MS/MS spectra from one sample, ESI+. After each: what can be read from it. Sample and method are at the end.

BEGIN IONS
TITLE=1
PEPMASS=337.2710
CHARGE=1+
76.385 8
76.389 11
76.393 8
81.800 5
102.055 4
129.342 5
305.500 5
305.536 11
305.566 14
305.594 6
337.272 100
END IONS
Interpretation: Ion formula C19H38NaO3+; adduct and structure open. This ion alone may not settle the call. Elutes at 8.6 min.

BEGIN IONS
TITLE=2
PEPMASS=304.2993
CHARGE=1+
91.055 46 C7H7+
212.237 25 C14H30N+
304.300 100 C21H38N+ precursor
END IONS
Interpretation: [M]+ of C21H38N: Benzododecinium, CCCCCCCCCCCC[N+](C)(C)Cc1ccccc1, or an isomer much like it. Likely class: Benzene and substituted derivatives. Confidence 0.97. Elutes at 7.2 min.
Possible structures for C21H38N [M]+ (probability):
- 97% Benzododecinium, CCCCCCCCCCCC[N+](C)(C)Cc1ccccc1
- 3% not listed

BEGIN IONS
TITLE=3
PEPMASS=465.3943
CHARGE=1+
149.096 88 C10H13O+
165.091 5 C10H13O2+
175.112 15 C12H15O+
189.128 100 C13H17O+
203.143 12 C14H19O+
411.363 12 C29H47O+
END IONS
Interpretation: Likely formula C29H52O4 ([M+H]+, ion C29H53O4+). Confidence 0.77. Elutes at 7.8 min.

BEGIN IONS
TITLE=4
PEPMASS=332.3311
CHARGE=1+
91.055 40 C7H7+
98.985 2
240.269 23 C16H34N+
332.331 100 C23H42N+ precursor
END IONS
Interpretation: Tentatively Benzyl-dimethyl-tetradecylammonium, CCCCCCCCCCCCCC[N+](C)(C)Cc1ccccc1 or a related isomer (C23H42N, [M]+). Likely class: Benzene and substituted derivatives. Confidence 0.58. Elutes at 7.4 min.
Possible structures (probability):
- 58% Benzyl-dimethyl-tetradecylammonium, CCCCCCCCCCCCCC[N+](C)(C)Cc1ccccc1 as [M]+
- 5% Piptamine(antibiotic), CCCCCCCCCCCCCCCN(C)Cc1ccccc1 as [M+H]+
- 4% N-benzylhexadecan-1-amine, CCCCCCCCCCCCCCCCNCc1ccccc1 as [M+H]+
- 33% not listed

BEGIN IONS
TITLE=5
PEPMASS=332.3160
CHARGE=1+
81.071 34 C6H9+
83.086 37 C6H11+
95.086 38 C7H11+
97.102 38 C7H13+
107.086 20 C8H11+
109.102 30 C8H13+
111.117 18 C8H15+
121.101 41 C9H13+
135.117 47 C10H15+
149.133 36 C11H17+
163.148 23 C12H19+
247.242 95 C18H31+
265.253 100 C18H33O+
297.279 92 C19H37O2+
END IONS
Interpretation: Tentatively methyl 11-hydroxyoctadecanoate, CCCCCCCC(O)CCCCCCCCCC(=O)OC or a related isomer (C19H38O3, [M+NH4]+). Likely class: Fatty Acyls. Confidence 0.51. Elutes at 8.6 min.
Possible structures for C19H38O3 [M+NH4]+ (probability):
- 14% Methyl 12-hydroxyoctadecanoate, CCCCCCC(O)CCCCCCCCCCC(=O)OC
- 10% methyl 10-hydroxyoctadecanoate, CCCCCCCCC(O)CCCCCCCCC(=O)OC
- 8% methyl (9R)-9-hydroxyoctadecanoate, CCCCCCCCCC(O)CCCCCCCC(=O)OC
- 7% methyl 11-hydroxyoctadecanoate, CCCCCCCC(O)CCCCCCCCCC(=O)OC
- 3% methyl 13-hydroxyoctadecanoate, CCCCCC(O)CCCCCCCCCCCC(=O)OC
- 58% not listed

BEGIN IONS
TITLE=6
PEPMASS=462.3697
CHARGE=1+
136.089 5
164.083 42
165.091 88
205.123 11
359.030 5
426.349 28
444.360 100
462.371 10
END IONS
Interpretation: Neutral losses: H2O to 444.360, 2 H2O to 426.349. Tentative formulas, best first: C25H53NO4P+ 0.83; C27H48N3O3+ 0.13. Top candidate: [M+H]+ of C25H52NO4P. Elutes at 8.6 min.

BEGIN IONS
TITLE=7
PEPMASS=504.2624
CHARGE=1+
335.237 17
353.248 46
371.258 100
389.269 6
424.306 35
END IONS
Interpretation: Tentative composition C24H42NO8S+. Elutes at 10.0 min.

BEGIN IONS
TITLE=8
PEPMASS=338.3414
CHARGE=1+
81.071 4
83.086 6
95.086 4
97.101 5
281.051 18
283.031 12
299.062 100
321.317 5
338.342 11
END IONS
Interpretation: Small ions: 97.101 C7H13+, 83.086 C6H11+. Elutes at 8.0 min.

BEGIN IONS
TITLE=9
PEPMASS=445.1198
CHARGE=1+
91.058 55 C4H11S+
109.102 10 C8H13+
149.045 28
149.096 19 C10H13O+
151.076 15 C9H11O2+
165.091 58 C10H13O2+
167.056 33
167.070 38 C7H13F2S+
189.091 11 C12H13O2+
205.122 16 C13H17O2+
225.043 16
342.997 13
359.028 100
427.320 14
END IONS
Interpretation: Tentative composition C23H20F3N2O2S+. This ion alone may not settle the call. Confidence 0.63. Elutes at 8.2 min.

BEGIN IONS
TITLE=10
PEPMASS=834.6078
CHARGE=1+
247.169 4 C16H23O2+
337.253 7 C24H33O+
355.263 83 C24H35O2+
373.274 100 C24H37O3+
391.285 4 C24H39O4+
426.322 10 C24H44NO5+
END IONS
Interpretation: [2M+NH4]+ of C24H40O5; best candidate, uncertain: Muricholic acid, CC(CCC(=O)O)C1CCC2C3C(O)C(O)C4CC(O)CCC4(C)C3CCC12C. Likely class: Steroids and steroid derivatives. This ion alone may not settle the call. Confidence 0.67. Elutes at 7.2 min.

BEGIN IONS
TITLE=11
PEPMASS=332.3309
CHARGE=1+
91.055 41 C7H7+
240.269 25 C16H34N+
332.331 100 C23H42N+ precursor
END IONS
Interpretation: [M]+ of C23H42N: Benzyl-dimethyl-tetradecylammonium, CCCCCCCCCCCCCC[N+](C)(C)Cc1ccccc1, or an isomer much like it. Likely class: Benzene and substituted derivatives. Confidence 0.97. Elutes at 7.4 min.
Possible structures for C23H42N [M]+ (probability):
- 97% Benzyl-dimethyl-tetradecylammonium, CCCCCCCCCCCCCC[N+](C)(C)Cc1ccccc1
- 3% not listed

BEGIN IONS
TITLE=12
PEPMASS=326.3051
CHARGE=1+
81.070 14 C6H9+
83.086 10 C6H11+
95.086 13 C7H11+
107.086 7 C8H11+
121.101 14 C9H13+
135.117 11 C10H15+
186.221 13 C12H28N+
210.058 7
308.296 15 C20H38NO+
309.278 31 C20H37O2+
326.305 100 C20H40NO2+ precursor
END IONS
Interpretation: Tentatively the lipid NAE 18:1 (C20H39NO2, [M+H]+). Confidence 0.50. Elutes at 8.4 min.

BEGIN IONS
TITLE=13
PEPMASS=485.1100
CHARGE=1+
135.011 1 C4H7O3S+
187.036 10
196.808 1
225.062 2
226.063 1 C15H9NNa+
227.042 1
302.060 3
303.055 2
304.058 2
313.274 3
321.276 13
424.391 1
450.783 1
485.112 100 C23H21F3N2NaO3S+ precursor
END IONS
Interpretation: Tentative composition C23H21F3N2NaO3S+. This ion alone may not settle the call. Confidence 0.89. Elutes at 8.2 min.

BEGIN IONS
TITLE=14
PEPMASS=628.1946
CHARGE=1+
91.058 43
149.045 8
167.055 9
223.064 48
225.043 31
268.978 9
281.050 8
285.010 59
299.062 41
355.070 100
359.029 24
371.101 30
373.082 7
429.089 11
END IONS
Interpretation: Likely siloxane background ion. Confidence 0.95. Elutes at 9.0 min.

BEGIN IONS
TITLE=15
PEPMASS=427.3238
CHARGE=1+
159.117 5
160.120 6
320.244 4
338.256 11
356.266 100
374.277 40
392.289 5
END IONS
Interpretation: Ion formula C24H44NO5+; adduct and structure open. What was isolated is the M+1 isotope of that ion. Elutes at 7.1 min.

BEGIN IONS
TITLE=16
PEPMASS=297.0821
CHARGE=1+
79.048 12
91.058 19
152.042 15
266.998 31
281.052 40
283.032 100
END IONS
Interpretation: Likely iron adduct ion: FeC10H25O4S+. Confidence 0.68. Elutes at 7.9 min.

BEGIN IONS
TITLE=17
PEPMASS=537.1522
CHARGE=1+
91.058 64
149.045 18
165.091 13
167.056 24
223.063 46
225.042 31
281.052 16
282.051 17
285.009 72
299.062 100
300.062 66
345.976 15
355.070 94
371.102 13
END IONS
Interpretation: Small ions: 149.045 C5H9O5+. Elutes at 8.5 min.

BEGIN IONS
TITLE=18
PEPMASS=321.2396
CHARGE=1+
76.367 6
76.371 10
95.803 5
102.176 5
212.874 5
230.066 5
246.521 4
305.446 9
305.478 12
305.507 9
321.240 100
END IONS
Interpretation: Ion formula C18H34NaO3+; adduct and structure open. This ion alone may not settle the call. Elutes at 8.1 min.

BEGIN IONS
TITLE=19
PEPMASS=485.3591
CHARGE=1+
110.957 4
135.931 4
165.090 4 C8H14NaO2+
203.068 12 C10H12NaO3+
281.914 4
305.676 12
305.705 7
313.274 10 C19H37O3+
396.282 4
467.350 15 C29H48NaO3+
485.361 100 C29H50NaO4+ precursor
END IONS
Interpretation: Likely formula C29H50O4 ([M+Na]+, ion C29H50NaO4+). A better scan would help confirm this. Confidence 0.87. Elutes at 9.6 min.
Possible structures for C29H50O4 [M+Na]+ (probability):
- 10% CC1=C(CCC(C)(O)CCCC(C)CCCC(C)CCCC(C)C)C(=O)C2(C)OC2(C)C1=O
- 6% CC1=C(C)C(=O)C2(CCC(C)(O)CCCC(C)CCCC(C)CCCC(C)C)OC2(C)C1=O
- 5% CC1=C(C)C(=O)C(CCC(C)(O)CCCC(C)CCCC(C)CCCC(C)CO)=C(C)C1=O
- 3% CC1=C(C)C2(O)OC(C)(CCCC(C)CCCC(C)CCCC(C)CO)CCC2=C(C)C1=O (in silico)
- 76% not listed

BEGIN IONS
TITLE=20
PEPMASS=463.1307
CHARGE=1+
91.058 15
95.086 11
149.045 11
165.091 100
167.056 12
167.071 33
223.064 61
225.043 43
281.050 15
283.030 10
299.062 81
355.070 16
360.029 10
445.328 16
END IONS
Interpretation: Small ions: 149.045 C5H9O5+, 95.086 C7H11+. Elutes at 8.3 min.

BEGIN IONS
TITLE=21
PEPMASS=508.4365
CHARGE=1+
81.070 4 C6H9+
83.086 7 C6H11+
149.096 6 C10H13O+
165.091 100 C10H13O2+
191.107 7 C12H15O2+
205.122 16 C13H17O2+
345.279 4
427.358 75 C29H47O2+
END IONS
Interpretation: Likely formula C31H54O4 ([M+NH4]+, ion C31H58NO4+). Likely class: Prenol lipids. Confidence 0.85. Elutes at 8.7 min.

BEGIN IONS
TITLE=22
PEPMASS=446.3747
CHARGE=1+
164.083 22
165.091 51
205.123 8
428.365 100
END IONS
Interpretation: Neutral losses: H2O to 428.365. Tentative formulas, best first: C27H48N3O2+ 0.79. Top candidate: [M+H]+ of C27H47N3O2. Assuming C27H48N3O2+: peaks explained: 428.365 C27H46N3O+, 205.123 C13H17O2+, 165.091 C10H13O2+. Elutes at 9.4 min.

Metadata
Organism or sample type: Mus musculus
Mass spectrometer: Q Exactive
Time: day 68
Method: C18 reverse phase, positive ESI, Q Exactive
Extract: methanol-water (4:1)
Health: healthy
Material: feces
Treatment: iron-deficient diet
Data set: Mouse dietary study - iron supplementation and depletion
